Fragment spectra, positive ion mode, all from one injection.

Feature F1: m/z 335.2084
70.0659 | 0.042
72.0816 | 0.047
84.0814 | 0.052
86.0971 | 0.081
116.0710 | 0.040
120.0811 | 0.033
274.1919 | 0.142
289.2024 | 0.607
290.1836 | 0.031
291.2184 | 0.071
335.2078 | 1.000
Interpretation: Mass differences fit CO2 to 291.2184. Candidate ion formulas, none certain: C17H27N4O3+, score 0.73. If right, neutral C17H26N4O3, [M+H]+. Under C17H27N4O3+: fragments: 291.2184 C16H27N4O+, 289.2024 C16H25N4O+, 274.1919 C16H24N3O+, 120.0811 C8H10N+, 116.0710 C5H10NO2+, 86.0971 C5H12N+, 84.0814 C5H10N+, 72.0816 C4H10N+, 70.0659 C4H8N+. Retention time: 8.7 min.

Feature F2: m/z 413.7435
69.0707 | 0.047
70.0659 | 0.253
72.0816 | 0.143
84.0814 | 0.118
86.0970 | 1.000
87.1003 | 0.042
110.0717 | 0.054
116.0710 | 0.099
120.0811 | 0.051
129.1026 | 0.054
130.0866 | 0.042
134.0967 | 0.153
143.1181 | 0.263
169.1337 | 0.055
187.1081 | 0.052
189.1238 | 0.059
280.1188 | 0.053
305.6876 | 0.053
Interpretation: Fragments with one fitting formula: 134.0967 C9H12N+, 120.0811 C8H10N+, 116.0710 C5H10NO2+, 110.0717 C5H8N3+, 86.0970 C5H12N+, 84.0814 C5H10N+, 72.0816 C4H10N+, 70.0659 C4H8N+. Retention time: 8.7 min.

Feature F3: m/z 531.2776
70.0659 | 0.808 (C4H8N+)
72.0815 | 0.626 (C4H10N+)
84.0814 | 0.256 (C5H10N+)
86.0971 | 1.000 (C5H12N+)
87.0559 | 0.347 (C3H7N2O+)
110.0717 | 0.466 (C5H8N3+)
114.0666 | 0.282 (C4H8N3O+)
116.0710 | 0.197 (C5H10NO2+)
118.0865 | 0.196 (C5H12NO2+)
129.1025 | 0.182 (C6H13N2O+)
136.0759 | 0.204 (C8H10NO+)
156.0770 | 0.582 (C6H10N3O2+)
169.0609 | 0.219 (C7H9N2O3+)
183.1495 | 0.348 (C10H19N2O+)
186.0877 | 0.726 (C7H12N3O3+)
186.1239 | 0.545 (C8H16N3O2+)
187.0719 | 0.178 (C7H11N2O4+)
200.1398 | 0.541 (C9H18N3O2+)
201.1238 | 0.550 (C9H17N2O3+)
211.1444 | 0.438 (C11H19N2O2+)
214.1189 | 0.261 (C9H16N3O3+)
301.1147 | 0.437 (C11H17N4O6+)
Interpretation: Tentative composition C22H39N6O9+. Another ion of the same compound would help confirm this. (p = 0.71). Retention time: 8.7 min.

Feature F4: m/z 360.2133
70.0659 | 0.705 (C4H8N+)
72.0815 | 0.958 (C4H10N+)
84.0815 | 0.176 (C5H10N+)
86.0971 | 0.597 (C5H12N+)
102.0555 | 0.178 (C4H8NO2+)
110.0717 | 0.076 (C5H8N3+)
116.0710 | 0.255 (C5H10NO2+)
120.0812 | 0.198 (C8H10N+)
130.0866 | 0.071 (C6H12NO2+)
132.1022 | 0.089 (C6H14NO2+)
143.1182 | 0.146 (C7H15N2O+)
173.1289 | 0.086 (C8H17N2O2+)
183.1134 | 0.095 (C9H15N2O2+)
183.1495 | 0.092 (C10H19N2O+)
197.1289 | 0.168 (C10H17N2O2+)
201.1238 | 1.000 (C9H17N2O3+)
213.1239 | 0.125 (C10H17N2O3+)
215.1395 | 0.138 (C10H19N2O3+)
217.1361 | 0.216
229.1186 | 0.466 (C10H17N2O4+)
243.1344 | 0.413 (C11H19N2O4+)
247.1113 | 0.929
Interpretation: C16H30N3O6+; most likely C16H29N3O6 as [M+H]+. No structure assigned. (p = 0.95). Retention time: 8.7 min.
Structure candidates for C16H29N3O6 [M+H]+, most likely first: Val-Glu-Ile, CCC(C)C(NC(=O)C(CCC(=O)O)NC(=O)C(N)C(C)C)C(=O)O (0.07); Glu-Val-Ile, CCC(C)C(NC(=O)C(NC(=O)C(N)CCC(=O)O)C(C)C)C(=O)O (0.03); none of these (0.90)

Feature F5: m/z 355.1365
70.0659 | 0.174 (C4H8N+)
72.0815 | 0.074 (C4H10N+)
74.0608 | 0.362 (C3H8NO+)
84.0450 | 0.072 (C4H6NO+)
84.0814 | 0.189 (C5H10N+)
86.0970 | 0.263 (C5H12N+)
88.0399 | 0.047 (C3H6NO2+)
110.0717 | 0.094 (C5H8N3+)
116.0710 | 0.073 (C5H10NO2+)
120.0811 | 0.163 (C8H10N+)
128.0710 | 0.049 (C6H10NO2+)
129.1025 | 0.075 (C6H13N2O+)
130.0866 | 0.067 (C6H12NO2+)
132.0658 | 0.351 (C5H10NO3+)
136.0619 | 1.000
147.1129 | 0.058 (C6H15N2O2+)
156.0770 | 0.054 (C6H10N3O2+)
159.0767 | 0.103 (C6H11N2O3+)
162.0412 | 0.968
176.0920 | 0.329 (C7H14NO4+)
194.1026 | 0.742 (C7H16NO5+)
221.0559 | 0.106 (C10H9N2O4+)
Interpretation: C13H19N6O6+; most likely C13H18N6O6 as [M+H]+. No structure assigned. (p = 0.77). Retention time: 8.7 min.

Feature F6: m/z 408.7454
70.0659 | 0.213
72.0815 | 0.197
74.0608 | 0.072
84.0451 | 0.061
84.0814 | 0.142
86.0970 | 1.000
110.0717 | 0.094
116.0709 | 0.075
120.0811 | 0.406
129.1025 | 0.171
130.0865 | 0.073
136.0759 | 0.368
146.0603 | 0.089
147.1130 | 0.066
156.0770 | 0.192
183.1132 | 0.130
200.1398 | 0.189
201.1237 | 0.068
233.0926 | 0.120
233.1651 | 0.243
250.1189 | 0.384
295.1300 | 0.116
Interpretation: Fragments with one fitting formula: 156.0770 C6H10N3O2+, 147.1130 C6H15N2O2+, 120.0811 C8H10N+, 116.0709 C5H10NO2+, 110.0717 C5H8N3+, 86.0970 C5H12N+, 84.0814 C5H10N+, 84.0451 C4H6NO+, 74.0608 C3H8NO+, 72.0815 C4H10N+, 70.0659 C4H8N+. Retention time: 8.7 min.

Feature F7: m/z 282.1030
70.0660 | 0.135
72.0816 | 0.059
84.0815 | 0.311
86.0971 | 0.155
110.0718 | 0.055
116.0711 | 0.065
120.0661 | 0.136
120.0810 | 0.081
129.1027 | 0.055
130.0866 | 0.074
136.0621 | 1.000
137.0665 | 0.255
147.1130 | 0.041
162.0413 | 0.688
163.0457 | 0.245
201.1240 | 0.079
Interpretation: Tentatively 3-hydroxy-2-(7H-purin-6-ylcarbamoylamino)butanoic acid, CC(O)C(NC(=O)Nc1ncnc2nc[nH]c12)C(=O)O (C10H12N6O4, [M+H]+). What was isolated is the M+1 isotope of that ion. (p = 0.52). Retention time: 8.7 min.

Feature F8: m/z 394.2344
70.0659 | 0.629 (C4H8N+)
72.0815 | 0.297 (C4H10N+)
84.0815 | 0.055 (C5H10N+)
86.0970 | 1.000 (C5H12N+)
88.0399 | 0.118 (C3H6NO2+)
110.0717 | 0.186 (C5H8N3+)
116.0710 | 0.052 (C5H10NO2+)
120.0811 | 0.052 (C8H10N+)
136.0759 | 0.158 (C8H10NO+)
182.0815 | 0.066 (C9H12NO3+)
185.1651 | 0.729 (C10H21N2O+)
213.1601 | 0.118 (C11H21N2O2+)
229.1549 | 0.080 (C11H21N2O3+)
281.1502 | 0.042 (C14H21N2O4+)
Interpretation: C20H32N3O5+; most likely C20H31N3O5 as [M+H]+. No structure assigned. Class: Polypeptides. (p = 0.96). Retention time: 8.7 min.
Structure candidates for C20H31N3O5 [M+H]+, most likely first: Ile-Val-Tyr, CCC(C)C(N)C(=O)NC(C(=O)NC(Cc1ccc(O)cc1)C(=O)O)C(C)C (0.06); Val-Ile-Tyr, CCC(C)C(NC(=O)C(N)C(C)C)C(=O)NC(Cc1ccc(O)cc1)C(=O)O (0.05); none of these (0.89)

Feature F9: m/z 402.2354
70.0659 | 0.196 (C4H8N+)
72.0815 | 0.401 (C4H10N+)
84.0814 | 0.172 (C5H10N+)
86.0970 | 1.000 (C5H12N+)
87.0559 | 0.170 (C3H7N2O+)
110.0718 | 0.074 (C5H8N3+)
116.0710 | 0.127 (C5H10NO2+)
129.1025 | 0.142 (C6H13N2O+)
143.1181 | 0.260 (C7H15N2O+)
156.0769 | 0.089 (C6H10N3O2+)
171.1131 | 0.157 (C8H15N2O2+)
171.1494 | 0.219 (C9H19N2O+)
172.1531 | 0.076
186.1242 | 0.073 (C8H16N3O2+)
198.0765 | 0.089 (C9H12NO4+)
199.1445 | 0.138 (C10H19N2O2+)
200.1389 | 0.279
201.1237 | 0.076 (C9H17N2O3+)
203.1394 | 0.153 (C9H19N2O3+)
215.1030 | 0.152 (C9H15N2O4+)
228.1345 | 0.091 (C10H18N3O3+)
232.1293 | 0.106 (C9H18N3O4+)
Interpretation: C17H32N5O6+; most likely C17H31N5O6 as [M+H]+. No structure assigned. Class: Polypeptides. (p = 0.89). Retention time: 8.7 min.

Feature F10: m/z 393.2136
70.0660 | 0.359 (C4H8N+)
72.0815 | 0.960 (C4H10N+)
83.0610 | 0.130 (C4H7N2+)
84.0451 | 0.142 (C4H6NO+)
84.0815 | 0.195 (C5H10N+)
86.0971 | 0.632 (C5H12N+)
101.0715 | 0.102 (C4H9N2O+)
116.0710 | 0.300 (C5H10NO2+)
118.0866 | 0.976 (C5H12NO2+)
120.0811 | 0.676 (C8H10N+)
129.1026 | 0.106 (C6H13N2O+)
136.0760 | 0.200 (C8H10NO+)
185.1653 | 0.188 (C10H21N2O+)
230.1290 | 0.960 (C13H16N3O+)
231.1130 | 1.000 (C13H15N2O2+)
233.1651 | 0.138 (C14H21N2O+)
248.1398 | 0.312 (C13H18N3O2+)
249.1603 | 0.094 (C14H21N2O2+)
258.1241 | 0.437 (C14H16N3O2+)
265.1552 | 0.125 (C14H21N2O3+)
276.1349 | 0.149 (C14H18N3O3+)
375.2032 | 0.319 (C19H27N4O4+)
Interpretation: [M+H]+ of C19H28N4O5; probably Gln-Phe-Val, CC(C)C(NC(=O)C(Cc1ccccc1)NC(=O)C(N)CCC(N)=O)C(=O)O or a near isomer. Class: Polypeptides. (p = 0.72). Retention time: 8.7 min.
Structure candidates for C19H28N4O5 [M+H]+, most likely first: Gln-Phe-Val, CC(C)C(NC(=O)C(Cc1ccccc1)NC(=O)C(N)CCC(N)=O)C(=O)O (0.72); none of these (0.28)

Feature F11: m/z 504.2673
70.0659 | 0.258 (C4H8N+)
72.0815 | 0.244 (C4H10N+)
84.0450 | 0.088 (C4H6NO+)
84.0814 | 0.135 (C5H10N+)
86.0970 | 0.916 (C5H12N+)
102.0555 | 0.116 (C4H8NO2+)
116.0710 | 0.106 (C5H10NO2+)
129.1026 | 0.130 (C6H13N2O+)
132.1022 | 0.524 (C6H14NO2+)
136.0759 | 0.114 (C8H10NO+)
159.1130 | 1.000 (C7H15N2O2+)
169.0611 | 0.091 (C7H9N2O3+)
173.1287 | 0.141 (C8H17N2O2+)
187.0722 | 0.143 (C7H11N2O4+)
187.1080 | 0.612 (C8H15N2O3+)
187.1439 | 0.105
189.1237 | 0.123 (C8H17N2O3+)
201.1237 | 0.137 (C9H17N2O3+)
254.1502 | 0.240 (C12H20N3O3+)
274.1033 | 0.076 (C10H16N3O6+)
282.1453 | 0.073 (C13H20N3O4+)
300.1559 | 0.177 (C13H22N3O5+)
Interpretation: C21H38N5O9+; most likely C21H37N5O9 as [M+H]+. No structure assigned. This scan alone may not settle the call. (p = 0.88). Retention time: 8.7 min.

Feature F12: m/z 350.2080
70.0659 | 0.370 (C4H8N+)
72.0816 | 0.129 (C4H10N+)
84.0451 | 0.069 (C4H6NO+)
84.0815 | 0.209 (C5H10N+)
86.0971 | 1.000 (C5H12N+)
110.0718 | 0.088 (C5H8N3+)
116.0711 | 0.294 (C5H10NO2+)
120.0811 | 0.875 (C8H10N+)
129.1026 | 0.077 (C6H13N2O+)
130.0502 | 0.049 (C5H8NO3+)
130.0866 | 0.067 (C6H12NO2+)
136.0761 | 0.100 (C8H10NO+)
143.0818 | 0.139 (C6H11N2O2+)
156.0770 | 0.082 (C6H10N3O2+)
157.0975 | 0.093 (C7H13N2O2+)
191.0851 | 0.076
201.1239 | 0.048 (C9H17N2O3+)
203.1397 | 0.049 (C9H19N2O3+)
207.1133 | 0.188 (C11H15N2O2+)
233.1652 | 0.647 (C14H21N2O+)
237.1239 | 0.061 (C12H17N2O3+)
263.1397 | 0.078 (C14H19N2O3+)
Interpretation: C18H28N3O4+; most likely C18H27N3O4 as [M+H]+. No structure assigned. (p = 0.96). Retention time: 8.8 min.
Structure candidates for C18H27N3O4 [M+H]+, most likely first: Leu-Ala-Phe, CC(C)CC(N)C(=O)NC(C)C(=O)NC(Cc1ccccc1)C(=O)O (0.10); Ile-Ala-Phe, CCC(C)C(N)C(=O)NC(C)C(=O)NC(Cc1ccccc1)C(=O)O (0.03); none of these (0.87)

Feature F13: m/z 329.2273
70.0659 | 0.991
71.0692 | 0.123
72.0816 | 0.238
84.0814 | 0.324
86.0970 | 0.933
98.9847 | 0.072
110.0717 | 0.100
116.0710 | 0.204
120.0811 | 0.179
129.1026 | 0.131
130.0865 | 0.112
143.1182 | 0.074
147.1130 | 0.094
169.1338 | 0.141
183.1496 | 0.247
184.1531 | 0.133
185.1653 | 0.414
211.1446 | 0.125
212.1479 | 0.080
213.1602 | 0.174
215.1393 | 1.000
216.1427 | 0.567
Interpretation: Fragments with one fitting formula: 147.1130 C6H15N2O2+, 120.0811 C8H10N+, 116.0710 C5H10NO2+, 110.0717 C5H8N3+, 86.0970 C5H12N+, 84.0814 C5H10N+, 72.0816 C4H10N+, 70.0659 C4H8N+. Retention time: 8.8 min.

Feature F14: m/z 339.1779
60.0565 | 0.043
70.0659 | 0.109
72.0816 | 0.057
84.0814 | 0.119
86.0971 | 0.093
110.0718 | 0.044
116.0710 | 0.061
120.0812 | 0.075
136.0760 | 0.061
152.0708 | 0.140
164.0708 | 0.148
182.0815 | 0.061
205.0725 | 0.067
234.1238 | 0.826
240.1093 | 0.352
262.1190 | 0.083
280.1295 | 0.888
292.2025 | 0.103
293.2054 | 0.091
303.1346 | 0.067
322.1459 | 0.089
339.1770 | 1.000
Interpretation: Fragments with one fitting formula: 120.0812 C8H10N+, 116.0710 C5H10NO2+, 86.0971 C5H12N+, 84.0814 C5H10N+, 72.0816 C4H10N+, 70.0659 C4H8N+. Retention time: 8.8 min.

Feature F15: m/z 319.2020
70.0659 | 0.053 (C4H8N+)
72.0816 | 0.027 (C4H10N+)
84.0814 | 0.136 (C5H10N+)
86.0971 | 0.094 (C5H12N+)
88.0400 | 0.016 (C3H6NO2+)
110.0718 | 0.031
116.0710 | 0.053 (C5H10NO2+)
120.0812 | 0.044 (C8H10N+)
126.0916 | 0.029 (C7H12NO+)
128.1073 | 0.023 (C7H14NO+)
129.1026 | 0.027 (C6H13N2O+)
130.0866 | 0.062 (C6H12NO2+)
148.1123 | 0.116 (C10H14N+)
156.0769 | 0.015
177.1028 | 0.018 (C10H13N2O+)
232.1699 | 0.015 (C15H22NO+)
275.2126 | 0.048 (C17H27N2O+)
277.1302 | 0.059
277.1918 | 0.051 (C16H25N2O2+)
301.1915 | 0.014 (C18H25N2O2+)
302.1252 | 0.028
319.2019 | 1.000 (C18H27N2O3+ precursor)
Interpretation: Tentative composition C18H27N2O3+. This scan alone may not settle the call. (p = 0.87). Retention time: 8.8 min.

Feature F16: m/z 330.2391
70.0659 | 0.069 (C4H8N+)
72.0815 | 0.311 (C4H10N+)
84.0814 | 0.059 (C5H10N+)
86.0970 | 0.979 (C5H12N+)
185.1651 | 1.000 (C10H21N2O+)
213.1600 | 0.236 (C11H21N2O2+)
217.1553 | 0.155 (C10H21N2O3+)
Interpretation: C16H32N3O4+; most likely C16H31N3O4 as [M+H]+. No structure assigned. (p = 0.99). Retention time: 8.8 min.
Structure candidates for C16H31N3O4 [M+H]+, most likely first: Leu-Val-Val, CC(C)CC(N)C(=O)NC(C(=O)NC(C(=O)O)C(C)C)C(C)C (0.11); Ile-Val-Val, CCC(C)C(N)C(=O)NC(C(=O)NC(C(=O)O)C(C)C)C(C)C (0.05); Val-Ile-Val, CCC(C)C(NC(=O)C(N)C(C)C)C(=O)NC(C(=O)O)C(C)C (0.05); Val-Leu-Val, CC(C)CC(NC(=O)C(N)C(C)C)C(=O)NC(C(=O)O)C(C)C (0.03); none of these (0.76)

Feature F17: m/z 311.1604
70.0659 | 0.057 (C4H8N+)
72.0816 | 0.051 (C4H10N+)
84.0814 | 0.114 (C5H10N+)
86.0971 | 0.084 (C5H12N+)
96.0450 | 0.055 (C5H6NO+)
110.0717 | 0.042
120.0811 | 0.053 (C8H10N+)
136.0395 | 1.000 (C7H6NO2+)
265.1788 | 0.054
267.1345 | 0.080 (C13H19N2O4+)
311.1606 | 0.517 (C15H23N2O5+ precursor)
Interpretation: Tentative composition C15H23N2O5+. Another ion of the same compound would help confirm this. (p = 0.66). Retention time: 8.8 min.

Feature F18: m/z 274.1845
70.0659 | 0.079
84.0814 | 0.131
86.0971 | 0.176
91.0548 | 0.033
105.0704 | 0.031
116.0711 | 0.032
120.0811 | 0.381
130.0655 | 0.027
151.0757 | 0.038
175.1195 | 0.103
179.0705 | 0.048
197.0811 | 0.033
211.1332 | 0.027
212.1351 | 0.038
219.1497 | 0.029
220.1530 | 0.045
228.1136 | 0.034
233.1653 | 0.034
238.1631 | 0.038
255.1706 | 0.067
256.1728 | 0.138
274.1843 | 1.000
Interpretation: Tentative composition C13H25N2O4+. What was isolated is the M+1 isotope of that ion. (p = 0.53). Retention time: 8.8 min.

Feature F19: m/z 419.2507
70.0659 | 0.316 (C4H8N+)
72.0816 | 0.246 (C4H10N+)
74.0608 | 0.233 (C3H8NO+)
84.0814 | 0.224 (C5H10N+)
86.0971 | 0.323 (C5H12N+)
110.0718 | 0.123 (C5H8N3+)
116.0710 | 0.114 (C5H10NO2+)
120.0812 | 0.096 (C8H10N+)
129.1026 | 0.108 (C6H13N2O+)
130.0865 | 0.076 (C6H12NO2+)
132.1022 | 0.102 (C6H14NO2+)
136.0760 | 0.070 (C8H10NO+)
159.1130 | 0.348 (C7H15N2O2+)
173.1288 | 0.179 (C8H17N2O2+)
187.1082 | 0.154 (C8H15N2O3+)
187.1444 | 0.294 (C9H19N2O2+)
201.1238 | 0.117 (C9H17N2O3+)
215.1394 | 0.109 (C10H19N2O3+)
233.1498 | 0.191 (C10H21N2O4+)
266.1504 | 0.091
298.1224 | 1.000
299.1256 | 0.074
Interpretation: C18H35N4O7+; most likely C18H34N4O7 as [M+H]+. No structure assigned. This scan alone may not settle the call. (p = 0.73). Retention time: 8.8 min.

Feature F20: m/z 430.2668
70.0659 | 0.379 (C4H8N+)
72.0816 | 0.186 (C4H10N+)
84.0451 | 0.078 (C4H6NO+)
84.0814 | 0.129 (C5H10N+)
86.0970 | 1.000 (C5H12N+)
101.0714 | 0.158 (C4H9N2O+)
110.0717 | 0.070 (C5H8N3+)
114.0666 | 0.120 (C4H8N3O+)
116.0710 | 0.085 (C5H10NO2+)
129.1026 | 0.076 (C6H13N2O+)
130.0865 | 0.088 (C6H12NO2+)
143.1181 | 0.250 (C7H15N2O+)
147.0766 | 0.083 (C5H11N2O3+)
147.1130 | 0.106 (C6H15N2O2+)
157.1337 | 0.086 (C8H17N2O+)
171.1130 | 0.100 (C8H15N2O2+)
187.1081 | 0.066 (C8H15N2O3+)
215.1394 | 0.237 (C10H19N2O3+)
216.1427 | 0.128
228.1345 | 0.130 (C10H18N3O3+)
229.1190 | 0.068 (C10H17N2O4+)
242.1501 | 0.107 (C11H20N3O3+)
Interpretation: Tentative composition C19H36N5O6+. (p = 0.56). Retention time: 8.8 min.

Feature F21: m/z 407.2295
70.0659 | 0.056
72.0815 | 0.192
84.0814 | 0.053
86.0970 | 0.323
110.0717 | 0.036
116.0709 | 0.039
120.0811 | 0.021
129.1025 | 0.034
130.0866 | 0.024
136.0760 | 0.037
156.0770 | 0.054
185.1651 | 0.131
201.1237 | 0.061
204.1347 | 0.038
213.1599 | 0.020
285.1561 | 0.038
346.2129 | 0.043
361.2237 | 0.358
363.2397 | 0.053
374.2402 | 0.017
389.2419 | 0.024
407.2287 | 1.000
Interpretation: Mass differences fit CO2 to 363.2397, CH2O2 to 361.2237. Candidate ion formulas, none certain: C20H31N4O5+, score 0.52. If right, neutral C20H30N4O5, [M+H]+. Under C20H31N4O5+: main product ions: 363.2397 C19H31N4O3+, 361.2237 C19H29N4O3+, 346.2129 C19H28N3O3+, 285.1561 C12H21N4O4+, 213.1599 C11H21N2O2+, 204.1347 C8H18N3O3+, 201.1237 C9H17N2O3+, 185.1651 C10H21N2O+, 156.0770 C6H10N3O2+, 136.0760 C8H10NO+, 130.0866 C6H12NO2+, 129.1025 C6H13N2O+, 120.0811 C8H10N+, 116.0709 C5H10NO2+, 110.0717 C5H8N3+, 86.0970 C5H12N+, 84.0814 C5H10N+, 72.0815 C4H10N+, 70.0659 C4H8N+. Retention time: 8.8 min.

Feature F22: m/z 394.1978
70.0659 | 0.159 (C4H8N+)
72.0815 | 0.072 (C4H10N+)
84.0814 | 0.052 (C5H10N+)
86.0970 | 1.000 (C5H12N+)
110.0717 | 0.062 (C5H8N3+)
116.0709 | 0.043 (C5H10NO2+)
120.0811 | 0.892 (C8H10N+)
156.0770 | 0.042 (C6H10N3O2+)
233.1649 | 0.448 (C14H21N2O+)
261.1599 | 0.048 (C15H21N2O2+)
281.1136 | 0.216 (C13H17N2O5+)
Interpretation: [M+H]+ of C19H27N3O6; a weak lead is Ile-Phe-Asp, CCC(C)C(N)C(=O)NC(Cc1ccccc1)C(=O)NC(CC(=O)O)C(=O)O or something close to it. Class: Carboxylic acids and derivatives. (p = 0.51). Retention time: 8.8 min.
Structure candidates for C19H27N3O6 [M+H]+, most likely first: Ile-Phe-Asp, CCC(C)C(N)C(=O)NC(Cc1ccccc1)C(=O)NC(CC(=O)O)C(=O)O (0.51); Leu-Phe-Asp, CC(C)CC(N)C(=O)NC(Cc1ccccc1)C(=O)NC(CC(=O)O)C(=O)O (0.09); none of these (0.40)

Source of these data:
Organism or sample type: Mus musculus
MS platform: Q-Exactive
Study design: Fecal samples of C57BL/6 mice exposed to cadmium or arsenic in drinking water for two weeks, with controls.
Time: 2 weeks exposure
Material: feces
Strain: C57BL/6
Medium: drinking water
Method: nanoLC Q-Exactive positive DDA
Dataset: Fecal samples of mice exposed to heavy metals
